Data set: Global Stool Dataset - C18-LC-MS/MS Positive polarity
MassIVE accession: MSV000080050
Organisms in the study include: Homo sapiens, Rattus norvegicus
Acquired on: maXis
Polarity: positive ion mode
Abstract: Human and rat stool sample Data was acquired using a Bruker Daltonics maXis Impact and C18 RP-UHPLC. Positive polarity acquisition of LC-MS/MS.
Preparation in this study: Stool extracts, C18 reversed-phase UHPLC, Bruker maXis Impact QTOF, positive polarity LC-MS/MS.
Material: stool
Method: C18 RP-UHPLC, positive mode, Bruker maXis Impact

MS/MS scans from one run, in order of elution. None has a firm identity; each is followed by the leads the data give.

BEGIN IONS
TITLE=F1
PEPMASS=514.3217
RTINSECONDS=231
120.079 81
129.100 56
136.075 110 C8H10NO+
144.102 219 C7H14NO2+
183.145 49
187.107 999 C8H15N2O3+
187.141 91
188.112 75
197.127 129 C10H17N2O2+
206.116 257 C12H16NO2+
215.138 89 C10H19N2O3+
216.144 51 C8H18N5O2+
229.156 56
277.191 97 C16H25N2O2+
300.194 92
310.210 76
348.230 88
468.284 88
END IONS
C24H44N5O7+; most likely C24H43N5O7 as [M+H]+. No structure assigned. A better scan would help confirm this.

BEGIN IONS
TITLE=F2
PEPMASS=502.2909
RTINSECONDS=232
137.059 198 C8H9O2+
179.070 54 C10H11O3+
235.144 149 C13H19N2O2+
236.128 999 C13H18NO3+
237.132 145
250.143 68 C14H20NO3+
253.154 56 C13H21N2O3+
306.218 104 C17H28N3O2+
307.201 160 C17H27N2O3+
308.204 50
324.229 94
485.265 61 C27H37N2O6+ (loss of NH3)
502.290 400 C27H40N3O6+ precursor
END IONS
Ion formula probably C27H40N3O6+.
Chance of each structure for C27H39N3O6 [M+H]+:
COc1cc(CCC(=O)NCCCN(CCCCN)C(=O)CCc2ccc(O)c(OC)c2)ccc1O (in silico): 9%
COc1cc(CCC(=O)NCCCCNCCCNC(=O)CCc2ccc(O)c(OC)c2)ccc1O (in silico): 4%
not listed: 87%

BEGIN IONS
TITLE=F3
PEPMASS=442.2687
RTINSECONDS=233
107.048 229 C7H7O+
110.070 154 C5H8N3+
120.080 226 C8H10N+
136.076 98 C8H10NO+
144.079 108
147.044 140 C9H7O2+
187.144 128 C9H19N2O2+
201.123 147 C9H17N2O3+
206.118 999 C12H16NO2+
207.121 142
215.141 250
220.133 230 C13H18NO2+
229.157 127 C14H19N3+•
276.205 140 C16H26N3O+
277.191 185 C16H25N2O2+
294.218 103
425.243 253 C25H33N2O4+ (loss of NH3)
442.270 359 C25H36N3O4+ precursor
END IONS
Ion formula probably C25H36N3O4+.

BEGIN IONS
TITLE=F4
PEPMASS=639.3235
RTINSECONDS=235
116.070 247 C5H10NO2+
120.081 263 C8H10N+
195.012 207
215.139 213 C10H19N2O3+
218.101 247 C9H16NO5+
251.139 332 C13H19N2O3+
263.138 999 C14H19N2O3+
265.155 271 C14H21N2O3+
279.134 373 C14H19N2O4+
293.148 280 C15H21N2O4+
295.165 492 C15H23N2O4+
297.145 226 C14H21N2O5+
313.175 546 C15H25N2O5+
323.160 388 C16H23N2O5+
331.185 460 C15H27N2O6+
341.169 360 C16H25N2O6+
440.217 238 C26H32O6+•
470.227 226 C27H34O7+•
END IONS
Ion formula probably C30H47N4O11+.
Chance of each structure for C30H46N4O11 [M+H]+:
CC(C)CC(NC(=O)C(NCC(=O)C(O)C(O)C(O)CO)C(C)O)C(=O)NC(Cc1ccccc1)C(=O)N1CCCC1C(=O)O (in silico): 14%
not listed: 86%

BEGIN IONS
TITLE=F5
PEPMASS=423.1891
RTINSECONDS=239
110.072 36
120.080 143 C8H10N+
123.044 49 C7H7O2+
129.101 41 C6H13N2O+
130.064 59 C9H8N+
131.081 45 C5H11N2O2+
136.074 80 C8H10NO+
137.061 37
174.088 32 C9H13NNaO+
181.103 34
200.138 33
251.103 43
261.099 36 C15H14N2NaO+
299.106 35 C21H15O2+
316.172 38
317.146 42 C15H22N2NaO4+
371.185 31 C22H27O5+ (loss of HN2Na)
423.189 999 C22H28N2NaO5+ precursor
END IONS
C22H28N2NaO5+; most likely C22H28N2O5 as [M+Na]+. No structure assigned. Another ion of the same compound would help confirm this.

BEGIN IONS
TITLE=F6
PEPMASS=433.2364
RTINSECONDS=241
120.081 158 C8H10N+
130.086 327 C6H12NO2+
133.101 121 C10H13+
144.102 273 C7H14NO2+
145.026 140
146.035 127 C9H6O2+•
151.112 243 C10H15O+
169.122 219 C10H17O2+
203.100 190
253.143 610 C14H21O4+
256.153 201 C13H22NO4+
265.087 187
267.172 135 C11H27N2O3S+
268.169 141 C18H22NO+
291.068 203
298.200 129 C16H28NO4+
348.121 470
433.236 999 C20H37N2O6S+ precursor
END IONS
Ion formula probably C20H37N2O6S+. A better scan would help confirm this.

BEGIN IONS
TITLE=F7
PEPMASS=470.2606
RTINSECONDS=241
101.070 322 C4H9N2O+
120.079 543
129.103 311
130.062 310
132.101 472 C6H14NO2+
136.079 432
177.055 479
183.112 999 C9H15N2O2+
188.071 270 C11H10NO2+
197.128 501 C10H17N2O2+
206.115 412
211.105 482
215.135 372
229.153 390 C11H21N2O3+
242.151 388
243.136 524
260.163 282 C16H22NO2+
346.214 263
END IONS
C21H36N5O7+; most likely C21H35N5O7 as [M+H]+. No structure assigned. A better scan would help confirm this.
Chance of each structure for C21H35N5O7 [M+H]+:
CC(C)CC(NC(=O)C(CCC(N)=O)NC(=O)C(NC(=O)C1CCC(=O)N1)C(C)C)C(=O)O (in silico): 6%
CCC(C)C(NC(=O)C(CCC(N)=O)NC(=O)C(NC(=O)C1CCC(=O)N1)C(C)C)C(=O)O (in silico): 6%
not listed: 88%

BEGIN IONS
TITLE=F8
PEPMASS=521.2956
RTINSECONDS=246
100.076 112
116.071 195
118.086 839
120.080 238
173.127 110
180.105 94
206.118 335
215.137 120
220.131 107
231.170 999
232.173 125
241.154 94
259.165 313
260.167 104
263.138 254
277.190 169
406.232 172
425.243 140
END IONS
Small ions: 120.080 C8H10N+, 118.086 C5H12NO2+, 116.071 C5H10NO2+. No formula scored well. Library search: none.

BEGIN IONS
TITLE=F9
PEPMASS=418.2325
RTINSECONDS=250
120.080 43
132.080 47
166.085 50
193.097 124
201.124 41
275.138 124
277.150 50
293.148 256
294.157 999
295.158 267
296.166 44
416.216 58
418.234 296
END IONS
Ranked ion formulas (unconfirmed): C22H32N3O5+ (77% of fragment height). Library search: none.

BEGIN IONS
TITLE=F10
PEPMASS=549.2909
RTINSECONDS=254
100.076 102 C5H10NO+
116.070 455 C5H10NO2+
120.082 249
144.064 81
146.080 999 C6H12NO3+
147.085 109
159.092 80 C10H11N2+
173.128 90 C8H17N2O2+
180.102 213
206.119 111
213.157 91
259.164 631 C12H23N2O4+
260.167 157
263.137 400 C14H19N2O3+
264.141 93
287.159 302 C13H23N2O5+
316.093 85
531.292 84
END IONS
Ion formula probably C27H41N4O8+.

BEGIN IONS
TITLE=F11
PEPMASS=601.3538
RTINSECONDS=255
101.072 185
132.101 138 C6H14NO2+
136.075 135 C8H10NO+
162.053 128 C7H6N4O+•
183.112 224 C9H15N2O2+
196.144 140 C10H18N3O+
197.129 224 C10H17N2O2+
201.122 999 C9H17N2O3+
211.107 249 C10H15N2O3+
224.140 121 C13H20O3+•
227.178 131 C17H23+
228.134 168 C10H18N3O3+
229.117 247 C8H15N5O3+•
242.148 116 C9H18N6O2+•
339.168 247 C17H25NO6+•
355.234 191 C17H31N4O4+
357.175 608 C15H25N4O6+
517.195 136
END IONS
C27H49N6O9+; most likely C27H48N6O9 as [M+H]+. No structure assigned.

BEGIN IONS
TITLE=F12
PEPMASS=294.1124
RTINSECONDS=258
107.049 999 C7H7O+
108.053 119
115.054 120 C9H7+
115.960 164
118.066 251 C8H8N+
119.082 127
124.076 157 C7H10NO+
143.049 123 C10H7O+
144.081 153
146.060 905 C9H8NO+
147.061 130
171.042 108
180.100 168
188.072 331
189.018 105
200.096 116
219.034 140
292.198 119
END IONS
Ion formula probably C18H16NO3+. A better scan would help confirm this.

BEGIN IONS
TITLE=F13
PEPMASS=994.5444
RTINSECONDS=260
126.057 49
195.113 46 C10H15N2O2+
227.175 52 C12H23N2O2+
324.227 52 C17H30N3O3+
421.276 49 C17H37N6O6+
574.269 44
671.325 116
672.330 90
768.378 999
768.501 47
769.378 506
770.387 102
771.402 47
994.543 208 C46H76N9O15+ precursor
END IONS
Ion formula probably C46H76N9O15+.

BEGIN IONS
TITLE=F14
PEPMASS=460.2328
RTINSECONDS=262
110.069 53
137.059 131 C8H9O2+
145.028 56 C9H5O2+
177.054 104 C10H9O3+
221.081 999 C12H13O4+
222.084 133
332.103 57
381.133 44
401.159 64 C22H25O7+ (loss of C3H9N)
END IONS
Ion formula probably C25H34NO7+.
Chance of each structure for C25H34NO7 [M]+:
COc1cc(CC(CO)Oc2ccc(C=CC(=O)OCC[N+](C)(C)C)cc2OC)ccc1O (in silico): 11%
not listed: 89%

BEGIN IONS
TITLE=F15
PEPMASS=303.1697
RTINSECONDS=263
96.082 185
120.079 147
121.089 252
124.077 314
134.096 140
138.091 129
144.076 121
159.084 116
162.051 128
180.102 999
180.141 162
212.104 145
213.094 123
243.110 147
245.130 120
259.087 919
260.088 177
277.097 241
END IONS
C17H23N2O3+; most likely C17H22N2O3 as [M+H]+. No structure assigned. Some main peaks are unassigned, so the spectrum may be mixed.

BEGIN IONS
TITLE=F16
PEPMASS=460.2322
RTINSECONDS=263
110.073 61
120.082 107
129.104 62
130.063 72
137.059 130 C8H9O2+
177.052 112
180.102 71 C10H14NO2+
186.119 67
187.145 92
215.138 59
221.080 999 C12H13O4+
222.082 228
225.091 76
251.141 64 C18H19O+
381.126 71
401.157 103 C22H25O7+ (loss of C3H9N)
458.267 68
460.230 75 C25H34NO7+ precursor
END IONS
Ion formula probably C25H34NO7+.

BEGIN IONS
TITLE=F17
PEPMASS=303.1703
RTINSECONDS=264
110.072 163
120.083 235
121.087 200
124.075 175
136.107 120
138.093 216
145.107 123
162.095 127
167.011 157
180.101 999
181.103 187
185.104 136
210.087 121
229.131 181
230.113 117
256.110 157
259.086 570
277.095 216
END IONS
Ion formula probably C17H23N2O3+. Some main peaks are unassigned, so the spectrum may be mixed.

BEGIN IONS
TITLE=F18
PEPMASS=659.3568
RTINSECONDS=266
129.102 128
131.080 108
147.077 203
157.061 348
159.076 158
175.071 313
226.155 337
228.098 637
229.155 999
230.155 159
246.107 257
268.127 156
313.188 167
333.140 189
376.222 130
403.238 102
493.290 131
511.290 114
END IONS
Small ions: 159.076 C6H11N2O3+, 157.061 C6H9N2O3+, 129.102 C6H13N2O+. No formula scored well. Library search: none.

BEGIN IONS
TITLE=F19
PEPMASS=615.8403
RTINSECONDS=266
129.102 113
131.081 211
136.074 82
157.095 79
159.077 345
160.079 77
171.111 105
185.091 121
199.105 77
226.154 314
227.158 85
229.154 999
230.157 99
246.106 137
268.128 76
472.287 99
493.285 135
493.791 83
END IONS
Small ions: 131.081 C5H11N2O2+, 129.102 C6H13N2O+. No formula scored well. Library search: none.

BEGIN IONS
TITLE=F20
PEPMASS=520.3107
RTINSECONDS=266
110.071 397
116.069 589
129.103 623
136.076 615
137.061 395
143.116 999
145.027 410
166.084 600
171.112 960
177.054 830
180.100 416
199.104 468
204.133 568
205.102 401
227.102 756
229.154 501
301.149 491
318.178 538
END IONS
Small ions: 136.076 C8H10NO+, 110.071 C5H8N3+. No formula scored well. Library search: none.

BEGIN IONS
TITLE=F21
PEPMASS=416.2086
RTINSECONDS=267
107.049 108 C7H7O+
121.029 127 C7H5O2+
165.055 999 C9H9O3+
166.057 72
192.042 45
207.065 739 C11H11O4+
208.069 65
211.075 108 C14H11O2+
239.070 83 C15H11O3+
251.091 480 C13H15O5+
252.094 46
271.096 69 C16H15O4+
357.134 537
358.137 99
416.206 49 C23H30NO6+ precursor
END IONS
Ion formula probably C23H30NO6+.

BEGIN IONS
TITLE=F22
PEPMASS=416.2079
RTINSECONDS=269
107.049 146 C7H7O+
121.028 163 C7H5O2+
165.055 999 C9H9O3+
166.058 75
207.065 811 C11H11O4+
208.068 87
211.075 130 C14H11O2+
239.069 86 C15H11O3+
251.092 475 C13H15O5+
252.094 53
271.096 68 C16H15O4+
357.134 485 C20H21O6+ (loss of C3H9N)
358.136 74
END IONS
Ion formula probably C23H30NO6+.

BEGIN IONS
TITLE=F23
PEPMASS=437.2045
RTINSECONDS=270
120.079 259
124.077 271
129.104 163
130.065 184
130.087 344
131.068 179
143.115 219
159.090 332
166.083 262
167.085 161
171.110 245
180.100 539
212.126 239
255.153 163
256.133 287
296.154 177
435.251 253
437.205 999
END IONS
Small ions: 130.065 C9H8N+. No formula scored well. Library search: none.

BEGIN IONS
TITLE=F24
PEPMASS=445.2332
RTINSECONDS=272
137.060 651 C8H9O2+
138.062 71
179.070 133 C10H11O3+
250.144 999 C14H20NO3+
251.146 179
267.170 622 C14H23N2O3+
268.173 82
445.231 60 C24H33N2O6+ precursor
END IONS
Tentatively JBIR-94, COc1cc(CCC(=O)NCCCCNC(=O)CCc2ccc(O)c(OC)c2)ccc1O (C24H32N2O6, [M+H]+).
Chance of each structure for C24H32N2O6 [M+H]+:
JBIR-94, COc1cc(CCC(=O)NCCCCNC(=O)CCc2ccc(O)c(OC)c2)ccc1O: 67%
not listed: 33%

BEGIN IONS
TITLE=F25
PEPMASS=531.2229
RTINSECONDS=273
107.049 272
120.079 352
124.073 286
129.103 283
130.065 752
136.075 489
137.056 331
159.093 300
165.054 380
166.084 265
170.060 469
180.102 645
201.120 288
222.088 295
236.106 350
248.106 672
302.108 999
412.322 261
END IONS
Small ions: 136.075 C8H10NO+, 130.065 C9H8N+, 107.049 C7H7O+. No formula scored well. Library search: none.
